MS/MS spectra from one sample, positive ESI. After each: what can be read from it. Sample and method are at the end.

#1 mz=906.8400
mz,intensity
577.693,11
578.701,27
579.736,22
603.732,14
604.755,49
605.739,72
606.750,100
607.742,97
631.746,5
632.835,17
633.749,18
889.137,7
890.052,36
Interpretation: Best ion formula, uncertain: C57H112NO6+. A better scan would help confirm this. Observed at 72.1 min.

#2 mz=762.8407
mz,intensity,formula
492.550,1,C34H70N+
506.566,11,C35H72N+
507.569,4,
510.562,1,C34H72NO+
534.598,6,C37H76N+
535.600,2,
744.833,5,C52H106N+ loss of H2O
745.835,3,
762.843,100,C52H108NO+ precursor
Interpretation: Tentatively hexadecyl-hydroxy-dioctadecylazanium, CCCCCCCCCCCCCCCCCC[N+](O)(CCCCCCCCCCCCCCCC)CCCCCCCCCCCCCCCCCC or a related isomer (C52H108NO, [M]+). Observed at 72.1 min.
Ranked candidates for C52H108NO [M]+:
hexadecyl-hydroxy-dioctadecylazanium, CCCCCCCCCCCCCCCCCC[N+](O)(CCCCCCCCCCCCCCCC)CCCCCCCCCCCCCCCCCC 69%
none of these 31%

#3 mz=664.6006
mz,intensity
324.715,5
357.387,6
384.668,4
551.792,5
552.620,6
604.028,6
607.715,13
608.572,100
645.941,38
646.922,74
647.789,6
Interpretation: Reads as inorganic or metal-containing ion. A better scan would help confirm this. Observed at 72.1 min.

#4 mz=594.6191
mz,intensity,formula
282.315,8,C19H40N+
296.331,6,C20H42N+
310.346,7,C21H44N+
324.362,6,C22H46N+
548.612,100,C38H78N+ loss of CH2O2
Interpretation: Best ion formula, uncertain: C39H80NO2+. Observed at 71.7 min.

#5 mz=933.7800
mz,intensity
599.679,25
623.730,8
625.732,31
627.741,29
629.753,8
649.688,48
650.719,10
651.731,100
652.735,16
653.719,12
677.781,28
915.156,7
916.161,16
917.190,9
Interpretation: Best ion formula, uncertain: C59H106NaO6+. This ion alone may not settle the call. Observed at 71.8 min.

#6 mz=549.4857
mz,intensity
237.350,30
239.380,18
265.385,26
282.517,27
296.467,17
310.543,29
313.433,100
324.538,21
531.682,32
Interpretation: Ion formula C35H65O4+; adduct and structure open. A better scan would help confirm this. Observed at 71.8 min.

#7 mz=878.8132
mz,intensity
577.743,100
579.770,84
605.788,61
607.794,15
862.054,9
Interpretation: Ion formula C55H108NO6+; adduct and structure open. A better scan would help confirm this. Observed at 72.4 min.

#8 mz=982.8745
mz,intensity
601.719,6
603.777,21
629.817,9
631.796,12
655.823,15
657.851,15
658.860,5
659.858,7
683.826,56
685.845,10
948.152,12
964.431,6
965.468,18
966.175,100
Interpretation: Best ion formula, uncertain: C63H116NO6+. A better scan would help confirm this. Much of the strong signal is not assigned to this ion. Observed at 72.4 min.

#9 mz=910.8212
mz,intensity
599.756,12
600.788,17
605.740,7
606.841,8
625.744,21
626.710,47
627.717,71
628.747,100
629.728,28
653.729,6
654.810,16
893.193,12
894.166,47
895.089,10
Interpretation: Best ion formula, uncertain: C59H108NO5+. A better scan would help confirm this. Observed at 72.1 min.

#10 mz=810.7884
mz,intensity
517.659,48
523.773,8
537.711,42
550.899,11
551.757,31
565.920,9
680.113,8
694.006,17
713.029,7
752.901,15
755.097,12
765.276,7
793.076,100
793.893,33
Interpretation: Best ion formula, uncertain: C51H104NO5+. A better scan would help confirm this. Observed at 72.6 min.

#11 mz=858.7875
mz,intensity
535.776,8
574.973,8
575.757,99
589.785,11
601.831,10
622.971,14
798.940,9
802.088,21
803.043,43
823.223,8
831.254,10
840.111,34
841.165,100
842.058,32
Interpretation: Best ion formula, uncertain: C55H104NO5+. A better scan would help confirm this. Much of the strong signal is not assigned to this ion. Observed at 71.7 min.

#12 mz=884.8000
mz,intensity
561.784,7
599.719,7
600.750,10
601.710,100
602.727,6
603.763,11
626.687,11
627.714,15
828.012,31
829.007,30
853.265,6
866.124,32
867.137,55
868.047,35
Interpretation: Best ion formula, uncertain: C57H106NO5+. A better scan would help confirm this. Observed at 71.8 min.

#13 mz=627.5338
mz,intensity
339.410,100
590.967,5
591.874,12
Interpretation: Ion formula C41H71O4+; adduct and structure open. A better scan would help confirm this. Much of the strong signal is not assigned to this ion. Observed at 72.3 min.

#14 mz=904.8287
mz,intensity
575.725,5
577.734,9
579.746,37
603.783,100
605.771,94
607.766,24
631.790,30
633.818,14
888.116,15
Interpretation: Ion formula C57H110NO6+; adduct and structure open. A better scan would help confirm this. Observed at 72.4 min.

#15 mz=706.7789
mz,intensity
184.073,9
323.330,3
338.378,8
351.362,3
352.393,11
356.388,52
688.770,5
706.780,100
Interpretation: Candidate ion formulas, none certain: C48H100NO+ 0.72. Assuming C48H100NO+: main product ions: 688.770 C48H98N+, 356.388 C23H50NO+, 352.393 C24H50N+, 351.362 C24H47O+, 338.378 C23H48N+, 323.330 C22H43O+. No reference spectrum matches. Observed at 72.4 min.

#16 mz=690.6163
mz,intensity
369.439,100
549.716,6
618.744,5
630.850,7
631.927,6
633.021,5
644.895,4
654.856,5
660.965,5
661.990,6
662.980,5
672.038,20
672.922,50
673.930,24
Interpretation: Best ion formula, uncertain: C47H80NO2+. A better scan would help confirm this. Observed at 72.4 min.

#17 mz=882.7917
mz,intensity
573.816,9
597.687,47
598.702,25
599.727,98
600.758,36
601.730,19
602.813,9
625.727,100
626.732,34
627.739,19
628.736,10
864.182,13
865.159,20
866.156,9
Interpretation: Best ion formula, uncertain: C57H104NO5+. A better scan would help confirm this. Observed at 71.7 min.

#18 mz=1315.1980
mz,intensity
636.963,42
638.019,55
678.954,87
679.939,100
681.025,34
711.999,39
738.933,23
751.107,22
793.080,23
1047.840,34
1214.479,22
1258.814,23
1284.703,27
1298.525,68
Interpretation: Best ion formula, uncertain: C90H156NO4+. This ion alone may not settle the call. Much of the strong signal is not assigned to this ion. Observed at 72.7 min.

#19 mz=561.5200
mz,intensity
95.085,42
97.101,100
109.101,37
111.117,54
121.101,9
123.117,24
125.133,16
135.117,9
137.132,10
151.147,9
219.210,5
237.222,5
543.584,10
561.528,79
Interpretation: Small ions: 137.132 C10H17+, 135.117 C10H15+, 125.133 C9H17+, 123.117 C9H15+, 121.101 C9H13+, 111.117 C8H15+, 109.101 C8H13+, 97.101 C7H13+, 95.085 C7H11+. Candidate ion formulas, none certain: C32H69N2O5+ 0.28; C37H69O3+ 0.25. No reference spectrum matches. Observed at 72.1 min.

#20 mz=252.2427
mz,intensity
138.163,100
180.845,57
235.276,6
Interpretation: Ion formula C15H30N3+; adduct and structure open. A better scan would help confirm this. Much of the strong signal is not assigned to this ion. Observed at 71.9 min.

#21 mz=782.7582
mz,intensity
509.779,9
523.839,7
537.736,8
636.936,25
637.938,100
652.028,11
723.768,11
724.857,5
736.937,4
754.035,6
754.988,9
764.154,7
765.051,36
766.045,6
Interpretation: Best ion formula, uncertain: C49H100NO5+. Observed at 72.0 min.

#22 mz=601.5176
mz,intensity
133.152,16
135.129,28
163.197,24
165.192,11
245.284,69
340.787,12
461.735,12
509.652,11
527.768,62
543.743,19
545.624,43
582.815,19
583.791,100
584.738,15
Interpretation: Best ion formula, uncertain: C39H69O4+. A better scan would help confirm this. Observed at 72.0 min.

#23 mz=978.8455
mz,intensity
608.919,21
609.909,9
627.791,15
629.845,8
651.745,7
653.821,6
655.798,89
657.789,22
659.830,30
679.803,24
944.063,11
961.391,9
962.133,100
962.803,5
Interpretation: Best ion formula, uncertain: C63H112NO6+. Observed at 71.7 min.

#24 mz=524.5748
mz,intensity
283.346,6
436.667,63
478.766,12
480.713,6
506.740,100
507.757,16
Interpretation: Ion formula C35H74NO+; adduct and structure open. A better scan would help confirm this. Observed at 71.9 min.

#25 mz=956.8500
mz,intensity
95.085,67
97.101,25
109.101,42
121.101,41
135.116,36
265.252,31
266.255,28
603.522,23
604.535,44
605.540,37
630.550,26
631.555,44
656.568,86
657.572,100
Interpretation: Best ion formula, uncertain: C61H112NO6+. The selected precursor is its M+2 isotope peak. Observed at 71.8 min.

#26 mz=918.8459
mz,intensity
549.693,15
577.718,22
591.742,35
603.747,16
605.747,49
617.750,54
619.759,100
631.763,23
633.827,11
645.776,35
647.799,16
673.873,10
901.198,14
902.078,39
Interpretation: Best ion formula, uncertain: C58H112NO6+. Observed at 72.5 min.

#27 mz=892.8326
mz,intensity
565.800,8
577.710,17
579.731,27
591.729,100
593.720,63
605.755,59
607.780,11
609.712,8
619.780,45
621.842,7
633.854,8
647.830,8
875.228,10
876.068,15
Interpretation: Best ion formula, uncertain: C56H110NO6+. Observed at 72.5 min.

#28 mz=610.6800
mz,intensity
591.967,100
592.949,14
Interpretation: Reads as inorganic or metal-containing ion. A better scan would help confirm this. Observed at 72.4 min.

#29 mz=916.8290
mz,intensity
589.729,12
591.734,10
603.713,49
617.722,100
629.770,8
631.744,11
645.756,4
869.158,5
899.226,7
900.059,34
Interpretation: Best ion formula, uncertain: C58H110NO6+. A better scan would help confirm this. Observed at 71.8 min.

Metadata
Source: Homo sapiens
MS platform: LTQ Orbitrap Velos
Study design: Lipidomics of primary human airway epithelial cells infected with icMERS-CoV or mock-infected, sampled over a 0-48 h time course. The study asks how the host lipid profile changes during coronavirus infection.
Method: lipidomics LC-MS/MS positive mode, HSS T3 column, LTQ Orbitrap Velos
Material: primary human airway epithelial cells
Time: 0 h
Treatment: icMERS-CoV infection
Data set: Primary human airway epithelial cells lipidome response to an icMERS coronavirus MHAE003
